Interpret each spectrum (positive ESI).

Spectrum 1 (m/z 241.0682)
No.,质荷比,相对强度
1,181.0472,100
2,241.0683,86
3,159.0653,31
Fragments with one fitting formula: 159.0653 C7H11O4+. It comes off at 0.6 min.

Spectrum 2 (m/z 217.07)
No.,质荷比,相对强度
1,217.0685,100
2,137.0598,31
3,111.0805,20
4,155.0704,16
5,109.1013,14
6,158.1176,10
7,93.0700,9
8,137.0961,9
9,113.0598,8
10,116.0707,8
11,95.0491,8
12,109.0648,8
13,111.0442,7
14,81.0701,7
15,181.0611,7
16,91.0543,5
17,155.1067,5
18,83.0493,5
Fragments with one fitting formula: 155.0704 C8H11O3+, 113.0598 C6H9O2+, 111.0805 C7H11O+, 111.0442 C6H7O2+, 109.0648 C7H9O+, 95.0491 C6H7O+, 93.0700 C7H9+, 91.0543 C7H7+, 83.0493 C5H7O+, 81.0701 C6H9+. Often a marker: 91.0543 (benzyl or tropylium); isomers are possible. It comes off at 0.7 min.

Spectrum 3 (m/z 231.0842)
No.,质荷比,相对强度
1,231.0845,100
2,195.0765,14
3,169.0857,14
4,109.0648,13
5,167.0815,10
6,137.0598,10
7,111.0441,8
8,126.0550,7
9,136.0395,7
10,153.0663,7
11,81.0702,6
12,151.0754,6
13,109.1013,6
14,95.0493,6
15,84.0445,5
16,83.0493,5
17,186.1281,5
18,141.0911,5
Fragments with one fitting formula: 167.0815 C8H11N2O2+, 153.0663 C7H9N2O2+, 126.0550 C6H8NO2+, 95.0493 C6H7O+, 84.0445 C4H6NO+, 81.0702 C6H9+. Often a marker: 84.0445 (glutamate or glutamine fragment); isomers are possible. It comes off at 0.7 min.

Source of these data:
Source given for the study: environmental samples
MS platform: Q Exactive
Study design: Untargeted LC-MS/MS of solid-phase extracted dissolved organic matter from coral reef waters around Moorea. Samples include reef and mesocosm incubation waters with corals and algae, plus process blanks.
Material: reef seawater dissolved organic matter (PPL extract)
Extract: solid-phase extraction (PPL)
Setting: coral reef, Moorea
Title: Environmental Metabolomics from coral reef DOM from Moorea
